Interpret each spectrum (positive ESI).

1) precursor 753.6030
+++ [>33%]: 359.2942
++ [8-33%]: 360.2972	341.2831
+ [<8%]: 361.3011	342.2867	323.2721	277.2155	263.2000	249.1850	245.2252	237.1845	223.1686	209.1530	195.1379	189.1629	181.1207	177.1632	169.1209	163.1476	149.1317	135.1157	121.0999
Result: Ion formula C48H81O6+; adduct and structure open. This scan alone may not settle the call. Elutes at 368 s.

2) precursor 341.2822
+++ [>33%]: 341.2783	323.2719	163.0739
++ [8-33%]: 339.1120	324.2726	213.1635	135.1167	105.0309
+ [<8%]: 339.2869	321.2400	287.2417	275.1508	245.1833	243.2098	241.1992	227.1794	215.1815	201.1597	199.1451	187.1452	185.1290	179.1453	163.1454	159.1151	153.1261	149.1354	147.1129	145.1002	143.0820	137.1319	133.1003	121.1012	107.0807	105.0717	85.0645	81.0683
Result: Fragments with one fitting formula: 159.1151 C12H15+, 153.1261 C10H17O+, 145.1002 C11H13+, 137.1319 C10H17+, 107.0807 C3H11N2O2+, 85.0645 C5H9O+. Formula: undetermined. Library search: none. Elutes at 369 s.

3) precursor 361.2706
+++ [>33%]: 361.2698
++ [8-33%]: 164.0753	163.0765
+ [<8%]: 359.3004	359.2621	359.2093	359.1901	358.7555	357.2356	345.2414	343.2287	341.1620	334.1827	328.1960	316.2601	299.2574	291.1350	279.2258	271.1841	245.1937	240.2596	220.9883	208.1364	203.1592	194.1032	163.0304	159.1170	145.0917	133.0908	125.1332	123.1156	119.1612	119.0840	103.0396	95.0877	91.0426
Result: Fragments with one fitting formula: 123.1156 C9H15+, 119.0840 C9H11+. Formula: undetermined. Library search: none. Elutes at 403 s.

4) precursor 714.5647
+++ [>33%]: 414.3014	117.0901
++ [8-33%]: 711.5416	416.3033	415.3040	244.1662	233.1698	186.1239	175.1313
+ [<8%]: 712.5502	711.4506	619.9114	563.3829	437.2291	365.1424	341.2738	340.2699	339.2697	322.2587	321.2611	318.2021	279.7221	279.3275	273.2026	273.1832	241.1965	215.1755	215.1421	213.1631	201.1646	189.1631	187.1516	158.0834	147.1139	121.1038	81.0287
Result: Tentative composition C44H76NO6+. Elutes at 490 s.

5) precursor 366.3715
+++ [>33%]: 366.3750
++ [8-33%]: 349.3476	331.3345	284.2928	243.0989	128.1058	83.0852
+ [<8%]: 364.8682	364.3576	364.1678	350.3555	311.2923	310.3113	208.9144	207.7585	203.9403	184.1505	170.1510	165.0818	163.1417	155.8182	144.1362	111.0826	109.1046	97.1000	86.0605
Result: Ion formula C24H48NO+; adduct and structure open. This scan alone may not settle the call. Elutes at 532 s.

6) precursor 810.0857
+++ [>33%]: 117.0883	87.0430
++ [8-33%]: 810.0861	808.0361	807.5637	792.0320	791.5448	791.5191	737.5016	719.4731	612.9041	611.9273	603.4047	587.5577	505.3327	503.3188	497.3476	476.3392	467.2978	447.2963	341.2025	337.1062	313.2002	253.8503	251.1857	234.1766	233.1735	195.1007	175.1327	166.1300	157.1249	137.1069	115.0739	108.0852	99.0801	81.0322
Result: Fragments with one fitting formula: 137.1069 C8H13N2+, 99.0801 C6H11O+, 87.0430 C4H7O2+. Formula: undetermined. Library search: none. Elutes at 541 s.

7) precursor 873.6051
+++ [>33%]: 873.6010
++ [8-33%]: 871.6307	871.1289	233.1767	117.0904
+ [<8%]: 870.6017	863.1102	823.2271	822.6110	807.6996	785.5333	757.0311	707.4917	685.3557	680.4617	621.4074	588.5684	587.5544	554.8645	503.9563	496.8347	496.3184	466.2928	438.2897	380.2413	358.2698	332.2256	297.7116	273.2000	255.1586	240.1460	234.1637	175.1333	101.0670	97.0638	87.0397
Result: Fragments with one fitting formula: 117.0904 C6H13O2+, 97.0638 C6H9O+. Formula: undetermined. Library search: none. Elutes at 542 s.

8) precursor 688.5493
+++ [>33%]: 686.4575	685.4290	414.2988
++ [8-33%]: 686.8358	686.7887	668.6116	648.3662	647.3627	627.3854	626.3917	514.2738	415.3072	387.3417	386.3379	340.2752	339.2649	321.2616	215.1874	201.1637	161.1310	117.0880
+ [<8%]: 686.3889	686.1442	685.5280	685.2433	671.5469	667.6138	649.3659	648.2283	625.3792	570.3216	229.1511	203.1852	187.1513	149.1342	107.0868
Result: Ion formula C42H74NO6+; adduct and structure open. Elutes at 574 s.

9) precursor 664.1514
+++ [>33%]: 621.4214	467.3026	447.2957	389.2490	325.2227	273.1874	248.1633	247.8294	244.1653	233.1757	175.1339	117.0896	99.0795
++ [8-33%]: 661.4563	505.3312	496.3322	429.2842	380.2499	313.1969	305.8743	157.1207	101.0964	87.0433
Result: Fragments with one fitting formula: 99.0795 C6H11O+, 87.0433 C4H7O2+. Formula: undetermined. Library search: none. Elutes at 598 s.

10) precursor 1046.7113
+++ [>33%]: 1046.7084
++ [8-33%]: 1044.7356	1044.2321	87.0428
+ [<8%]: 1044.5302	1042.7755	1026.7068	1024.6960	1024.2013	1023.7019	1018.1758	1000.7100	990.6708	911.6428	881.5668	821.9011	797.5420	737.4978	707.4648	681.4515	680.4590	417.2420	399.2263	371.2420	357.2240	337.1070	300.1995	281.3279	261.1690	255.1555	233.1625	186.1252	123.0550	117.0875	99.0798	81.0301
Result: Fragments with one fitting formula: 123.0550 C6H7N2O+, 99.0798 C6H11O+, 87.0428 C4H7O2+. Formula: undetermined. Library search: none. Elutes at 631 s.

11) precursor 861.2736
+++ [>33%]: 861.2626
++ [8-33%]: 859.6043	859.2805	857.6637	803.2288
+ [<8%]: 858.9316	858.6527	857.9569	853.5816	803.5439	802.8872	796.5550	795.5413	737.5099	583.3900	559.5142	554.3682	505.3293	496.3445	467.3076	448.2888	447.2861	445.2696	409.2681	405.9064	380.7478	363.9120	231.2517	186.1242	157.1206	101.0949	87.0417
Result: Tentative composition C36H49N2O22+. Another ion of the same compound would help confirm this. Elutes at 631 s.

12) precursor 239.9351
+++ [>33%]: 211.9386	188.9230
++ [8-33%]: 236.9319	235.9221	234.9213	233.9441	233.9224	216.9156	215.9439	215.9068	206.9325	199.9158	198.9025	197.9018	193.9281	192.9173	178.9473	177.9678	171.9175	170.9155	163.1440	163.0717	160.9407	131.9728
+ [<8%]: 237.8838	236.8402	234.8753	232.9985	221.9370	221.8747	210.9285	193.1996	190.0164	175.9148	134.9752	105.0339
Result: Likely inorganic or metal-containing ion. Confidence 0.65. Elutes at 674 s.

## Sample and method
Organism: Homo sapiens
MS platform: maXis
Material: feces
Study: Danone fermentation study
